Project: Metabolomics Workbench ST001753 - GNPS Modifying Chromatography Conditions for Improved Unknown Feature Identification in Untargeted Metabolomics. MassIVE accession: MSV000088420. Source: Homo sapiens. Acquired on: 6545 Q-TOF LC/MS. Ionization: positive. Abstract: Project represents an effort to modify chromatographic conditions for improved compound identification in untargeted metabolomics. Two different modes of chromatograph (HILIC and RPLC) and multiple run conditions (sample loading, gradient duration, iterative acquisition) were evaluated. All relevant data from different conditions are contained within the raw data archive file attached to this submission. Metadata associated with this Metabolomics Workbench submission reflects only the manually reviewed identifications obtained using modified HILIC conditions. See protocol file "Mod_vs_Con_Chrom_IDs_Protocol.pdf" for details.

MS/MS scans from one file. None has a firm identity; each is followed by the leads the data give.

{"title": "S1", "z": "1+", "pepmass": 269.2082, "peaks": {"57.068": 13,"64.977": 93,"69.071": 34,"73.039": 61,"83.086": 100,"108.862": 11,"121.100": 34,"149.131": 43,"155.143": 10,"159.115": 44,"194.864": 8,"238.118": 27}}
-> No confident formula. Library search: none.

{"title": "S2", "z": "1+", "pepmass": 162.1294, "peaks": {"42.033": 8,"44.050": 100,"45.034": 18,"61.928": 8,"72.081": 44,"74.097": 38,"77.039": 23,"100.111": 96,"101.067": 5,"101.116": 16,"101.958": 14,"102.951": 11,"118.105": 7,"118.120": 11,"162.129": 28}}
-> Fragments with one fitting formula: 77.039 C6H5+, 72.081 C4H10N+, 44.050 C2H6N+. No confident formula. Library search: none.

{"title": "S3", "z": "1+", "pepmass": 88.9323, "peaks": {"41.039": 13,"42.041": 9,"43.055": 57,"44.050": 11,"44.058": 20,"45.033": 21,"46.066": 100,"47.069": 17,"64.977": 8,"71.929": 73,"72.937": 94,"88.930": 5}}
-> Likely iron adduct ion: FeHO2+.

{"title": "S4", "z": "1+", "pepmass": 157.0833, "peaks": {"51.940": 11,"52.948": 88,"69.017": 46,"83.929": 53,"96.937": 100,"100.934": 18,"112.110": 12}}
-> Reads as inorganic or metal-containing ion.

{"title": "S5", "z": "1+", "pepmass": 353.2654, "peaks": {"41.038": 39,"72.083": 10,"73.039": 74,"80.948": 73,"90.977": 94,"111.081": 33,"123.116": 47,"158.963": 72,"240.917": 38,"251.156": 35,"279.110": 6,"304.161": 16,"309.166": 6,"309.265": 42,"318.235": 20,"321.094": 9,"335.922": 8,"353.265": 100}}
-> Fragments with one fitting formula: 123.116 C9H15+, 111.081 C7H11O+, 73.039 C2H5N2O+, 41.038 C3H5+. No confident formula. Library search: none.

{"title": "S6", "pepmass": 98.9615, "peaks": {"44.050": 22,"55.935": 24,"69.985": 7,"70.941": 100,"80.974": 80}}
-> Reads as inorganic or metal-containing ion.

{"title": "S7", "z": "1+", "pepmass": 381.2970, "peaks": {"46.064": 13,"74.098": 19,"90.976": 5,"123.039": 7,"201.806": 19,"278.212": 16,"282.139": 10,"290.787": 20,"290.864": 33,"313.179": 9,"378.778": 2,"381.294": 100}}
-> Tentative composition C21H42NaO4+. Much of the strong signal is not assigned to this ion.

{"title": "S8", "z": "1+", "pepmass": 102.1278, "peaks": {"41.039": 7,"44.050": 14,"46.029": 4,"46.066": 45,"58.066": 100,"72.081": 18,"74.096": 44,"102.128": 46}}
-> Neutral losses: C2H4 to 74.096, C4H8 to 46.066. [M+H]+ of C6H15N, probably Triethylamine, CCN(CC)CC. Likely class: Organonitrogen compounds.
Ranked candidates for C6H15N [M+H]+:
  0.80 Triethylamine, CCN(CC)CC
  0.20 other

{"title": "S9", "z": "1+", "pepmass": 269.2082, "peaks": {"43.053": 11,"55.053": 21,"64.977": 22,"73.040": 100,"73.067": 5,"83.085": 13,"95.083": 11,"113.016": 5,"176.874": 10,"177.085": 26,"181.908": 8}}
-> Fragments with one fitting formula: 43.053 C3H7+. No confident formula. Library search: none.

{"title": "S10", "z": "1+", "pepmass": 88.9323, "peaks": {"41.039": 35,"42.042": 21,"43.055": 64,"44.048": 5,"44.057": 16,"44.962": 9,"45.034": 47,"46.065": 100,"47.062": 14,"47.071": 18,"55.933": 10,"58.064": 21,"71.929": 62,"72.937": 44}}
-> Likely iron adduct ion: FeHO2+.

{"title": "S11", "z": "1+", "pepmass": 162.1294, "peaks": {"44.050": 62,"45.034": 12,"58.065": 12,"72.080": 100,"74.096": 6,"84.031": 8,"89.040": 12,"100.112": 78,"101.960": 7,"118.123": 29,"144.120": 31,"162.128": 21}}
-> Neutral losses: H2O to 144.120. Fragments with one fitting formula: 100.112 C6H14N+, 74.096 C4H12N+, 72.080 C4H10N+, 58.065 C3H8N+, 44.050 C2H6N+. No confident formula. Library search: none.

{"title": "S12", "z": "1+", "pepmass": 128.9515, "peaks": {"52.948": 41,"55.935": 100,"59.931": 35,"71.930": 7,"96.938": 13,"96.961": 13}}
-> Reads as inorganic or metal-containing ion.

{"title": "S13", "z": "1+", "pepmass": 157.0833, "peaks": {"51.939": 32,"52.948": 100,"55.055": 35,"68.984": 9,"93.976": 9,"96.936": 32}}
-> Reads as inorganic or metal-containing ion.

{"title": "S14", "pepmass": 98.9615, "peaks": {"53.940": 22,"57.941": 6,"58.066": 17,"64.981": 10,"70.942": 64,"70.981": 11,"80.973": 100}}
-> Reads as inorganic or metal-containing ion.

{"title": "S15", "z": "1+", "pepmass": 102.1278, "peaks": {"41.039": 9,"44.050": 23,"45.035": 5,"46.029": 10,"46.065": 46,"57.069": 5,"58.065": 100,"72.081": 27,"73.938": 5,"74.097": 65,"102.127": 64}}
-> Neutral losses: C2H4 to 74.097, C4H8 to 46.065. [M+H]+ of C6H15N, probably Triethylamine, CCN(CC)CC. Likely class: Organonitrogen compounds.
Ranked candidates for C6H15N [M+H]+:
  0.80 Triethylamine, CCN(CC)CC
  0.20 other
